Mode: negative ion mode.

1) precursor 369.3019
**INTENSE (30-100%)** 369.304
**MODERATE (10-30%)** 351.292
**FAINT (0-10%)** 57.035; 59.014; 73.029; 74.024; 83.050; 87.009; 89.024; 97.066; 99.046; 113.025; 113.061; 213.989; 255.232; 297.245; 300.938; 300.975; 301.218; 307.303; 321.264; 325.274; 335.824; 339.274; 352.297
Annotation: Ranked ion formulas (unconfirmed): C22H41O4- 0.93. Under C22H41O4-: fragments: 351.292 C22H39O3-, 325.274 C20H37O3-, 297.245 C18H33O3-, 113.061 C6H9O2-, 113.025 C5H5O3-, 99.046 C5H7O2-, 97.066 C6H9O-, 89.024 C3H5O3-, 87.009 C3H3O3-, 83.050 C5H7O-, 73.029 C3H5O2-, 59.014 C2H3O2-, 57.035 C3H5O-. Precursor loses H2O to 351.292. The spectrum may be mixed. Retention 5.7 min. Energy setting: 28.

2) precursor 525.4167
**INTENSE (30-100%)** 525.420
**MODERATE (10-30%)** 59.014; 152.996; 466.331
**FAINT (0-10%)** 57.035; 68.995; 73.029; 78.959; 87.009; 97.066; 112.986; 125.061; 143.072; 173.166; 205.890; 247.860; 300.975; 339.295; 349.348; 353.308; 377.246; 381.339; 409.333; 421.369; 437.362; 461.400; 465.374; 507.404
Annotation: Fragments with one fitting formula: 143.072 C7H11O3-, 125.061 C7H9O2-, 97.066 C6H9O-, 87.009 C3H3O3-, 73.029 C3H5O2-, 59.014 C2H3O2-, 57.035 C3H5O-. The spectrum may be mixed. Retention 5.7 min. Energy setting: 28.

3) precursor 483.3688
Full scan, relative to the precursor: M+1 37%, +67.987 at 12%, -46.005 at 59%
**INTENSE (30-100%)** 483.368 [C28H51O6- precursor]
**MODERATE (10-30%)** 393.338 [C25H45O3- loss of C3H6O3]
**FAINT (0-10%)** 57.035 [C3H5O-]; 59.014 [C2H3O2-]; 68.995; 73.029 [C3H5O2-]; 87.008 [C3H3O3-]; 89.024 [C3H5O3-]; 112.986; 186.226; 311.260 [C19H35O3- loss of C9H16O3]; 339.291 [C21H39O3- loss of C7H12O3]; 353.307 [C22H41O3- loss of C6H10O3]; 381.337 [C24H45O3- loss of C4H6O3]; 397.329; 421.368 [C27H49O3- loss of CH2O3]; 465.357
Annotation: Best ion formula, uncertain: C28H51O6-. A better scan would help confirm this. Estimated probability 0.78. Retention 5.6 min. Energy setting: 28.

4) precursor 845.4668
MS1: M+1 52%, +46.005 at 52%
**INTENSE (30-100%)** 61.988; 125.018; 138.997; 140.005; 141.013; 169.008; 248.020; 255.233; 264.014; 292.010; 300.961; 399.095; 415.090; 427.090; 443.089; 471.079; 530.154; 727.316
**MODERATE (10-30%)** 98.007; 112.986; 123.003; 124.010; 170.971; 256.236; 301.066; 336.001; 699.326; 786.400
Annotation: Not annotated. Retention 5.6 min. Energy setting: 28.

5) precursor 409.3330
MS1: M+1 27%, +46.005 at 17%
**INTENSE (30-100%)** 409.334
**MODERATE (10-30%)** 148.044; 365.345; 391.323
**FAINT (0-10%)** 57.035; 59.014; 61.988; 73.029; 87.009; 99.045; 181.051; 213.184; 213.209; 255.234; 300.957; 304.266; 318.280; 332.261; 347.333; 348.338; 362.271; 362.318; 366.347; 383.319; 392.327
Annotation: Best ion formula, uncertain: C25H45O4-. May be an in-source fragment. Retention 5.8 min. Energy setting: 28.

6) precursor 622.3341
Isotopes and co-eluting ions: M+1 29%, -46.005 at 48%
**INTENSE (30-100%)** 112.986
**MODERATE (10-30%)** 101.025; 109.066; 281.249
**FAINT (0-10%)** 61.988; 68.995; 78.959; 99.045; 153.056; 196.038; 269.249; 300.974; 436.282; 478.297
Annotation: Fragments with one fitting formula: 109.066 C7H9O-, 101.025 C4H5O3-. Retention 5.8 min. Energy setting: 28.

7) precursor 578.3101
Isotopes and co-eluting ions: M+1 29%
**INTENSE (30-100%)** 99.046 [C5H7O2-]; 255.233 [C16H31O2-]; 452.279 [C21H43NO7P- loss of C6H6O3]
**MODERATE (10-30%)** 115.040 [C5H7O3-]; 196.038 [C5H11NO5P-]
**FAINT (0-10%)** 59.014; 78.958 [O3P-]; 125.024; 140.012; 143.071; 256.237
Annotation: A weak lead: PE 22:2;O2, C27H50NO10P, [M-H]-. Estimated probability 0.63. Retention 5.6 min. Energy setting: 28.

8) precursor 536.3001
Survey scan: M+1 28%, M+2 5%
**INTENSE (30-100%)** 101.025 [C4H5O3-]; 255.233 [C16H31O2-]
**MODERATE (10-30%)** 452.278 [C21H43NO7P- loss of C4H4O2]; 536.303 [C25H47NO9P- precursor]
**FAINT (0-10%)** 57.035 [C3H5O-]; 61.988; 140.012 [C2H7NO4P-]; 196.038 [C5H11NO5P-]; 212.981 [C4H6O8P-]; 281.248 [C18H33O2-]
Annotation: Probably PE 20:1;O, C25H48NO9P, as [M-H]-. Estimated probability 0.78. Retention 5.7 min. Energy setting: 28.

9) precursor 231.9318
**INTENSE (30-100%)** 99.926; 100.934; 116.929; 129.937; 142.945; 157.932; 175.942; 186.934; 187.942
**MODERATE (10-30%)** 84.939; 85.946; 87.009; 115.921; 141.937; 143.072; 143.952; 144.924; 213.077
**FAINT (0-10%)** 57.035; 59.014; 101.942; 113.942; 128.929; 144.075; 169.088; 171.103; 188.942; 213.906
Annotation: Reads as inorganic or metal-containing ion. Estimated probability 0.80. Retention 5.8 min. Energy setting: 28.

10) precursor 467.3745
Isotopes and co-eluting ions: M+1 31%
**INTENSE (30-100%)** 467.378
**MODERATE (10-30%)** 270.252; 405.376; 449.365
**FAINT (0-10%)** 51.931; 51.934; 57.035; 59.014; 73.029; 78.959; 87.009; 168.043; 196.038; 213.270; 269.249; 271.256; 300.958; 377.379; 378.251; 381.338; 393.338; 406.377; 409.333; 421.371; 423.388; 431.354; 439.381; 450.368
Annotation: Precursor loses H2O to 449.365. Fragments with one fitting formula: 87.009 C3H3O3-, 73.029 C3H5O2-, 59.014 C2H3O2-, 57.035 C3H5O-. Retention 5.8 min. Energy setting: 28.

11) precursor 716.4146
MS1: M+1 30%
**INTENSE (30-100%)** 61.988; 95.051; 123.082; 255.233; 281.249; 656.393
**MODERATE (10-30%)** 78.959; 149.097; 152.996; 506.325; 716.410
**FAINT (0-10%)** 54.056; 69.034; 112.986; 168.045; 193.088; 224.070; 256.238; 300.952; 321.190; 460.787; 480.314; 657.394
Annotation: Precursor loses C2H4O2 to 656.393. Fragments with one fitting formula: 149.097 C10H13O-, 123.082 C8H11O-, 95.051 C6H7O-. Retention 5.8 min. Energy setting: 28.

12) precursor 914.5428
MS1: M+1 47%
**INTENSE (30-100%)** 255.233 [C16H31O2-]; 854.522 [C45H77NO12P- loss of C2H4O2]
**MODERATE (10-30%)** 78.959 [O3P-]; 152.996 [C3H6O5P-]; 213.173; 855.520
**FAINT (0-10%)** 83.975; 87.009; 101.024; 120.925; 158.975; 168.043 [C4H11NO4P-]; 224.068; 256.236; 279.232; 281.250 [C18H33O2-]; 283.264 [C18H35O2-]; 300.949; 300.982 [C3H10O14P-]; 391.215 [C22H31O6-]; 478.295 [C23H45NO7P-]; 480.310 [C23H47NO7P-]; 765.432; 783.441; 850.535
Annotation: A weak lead: PC 38:6;O4, C46H80NO12P, [M+HCOO]-. Estimated probability 0.53. Retention 5.7 min. Energy setting: 28.

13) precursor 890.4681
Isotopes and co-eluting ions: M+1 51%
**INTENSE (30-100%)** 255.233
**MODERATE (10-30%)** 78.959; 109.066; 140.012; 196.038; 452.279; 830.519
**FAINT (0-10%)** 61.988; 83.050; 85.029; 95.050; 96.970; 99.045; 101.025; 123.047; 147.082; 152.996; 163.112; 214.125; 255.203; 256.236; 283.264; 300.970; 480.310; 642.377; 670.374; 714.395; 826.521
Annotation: Fragments with one fitting formula: 109.066 C7H9O-, 101.025 C4H5O3-, 99.045 C5H7O2-, 95.050 C6H7O-. Retention 5.8 min. Energy setting: 28.

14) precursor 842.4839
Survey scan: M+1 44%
**INTENSE (30-100%)** 255.233 [C16H31O2-]; 842.481 [C43H73NO13P- precursor]
**MODERATE (10-30%)** 61.988; 78.959 [O3P-]; 140.012 [C2H7NO4P-]; 196.038 [C5H11NO5P-]; 212.852; 300.970; 452.276
**FAINT (0-10%)** 59.014 [C2H3O2-]; 85.030 [C4H5O2-]; 95.050 [C6H7O-]; 100.934; 107.050 [C7H7O-]; 152.995 [C3H6O5P-]; 212.876; 256.236; 399.185; 407.207; 467.487; 477.040; 636.399; 747.865; 824.458
Annotation: Best ion formula, uncertain: C43H73NO13P-. Estimated probability 0.58. Retention 5.8 min. Energy setting: 28.

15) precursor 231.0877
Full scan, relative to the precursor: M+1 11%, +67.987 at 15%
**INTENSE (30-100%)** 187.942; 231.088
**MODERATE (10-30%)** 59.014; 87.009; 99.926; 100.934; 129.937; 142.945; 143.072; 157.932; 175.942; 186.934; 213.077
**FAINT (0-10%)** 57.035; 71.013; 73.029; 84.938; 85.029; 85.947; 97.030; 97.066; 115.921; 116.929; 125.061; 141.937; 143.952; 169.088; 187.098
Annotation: Ion formula C10H15O6-; adduct and structure open. A better scan would help confirm this. Retention 5.8 min. Energy setting: 28.

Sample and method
Organism: Mus musculus
Instrument: Thermo Q Exactive HF hybrid Orbitrap
Study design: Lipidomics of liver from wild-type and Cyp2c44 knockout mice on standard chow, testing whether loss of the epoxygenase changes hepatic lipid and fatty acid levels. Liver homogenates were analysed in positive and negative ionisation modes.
Material: liver
Medium: standard chow diet
Study: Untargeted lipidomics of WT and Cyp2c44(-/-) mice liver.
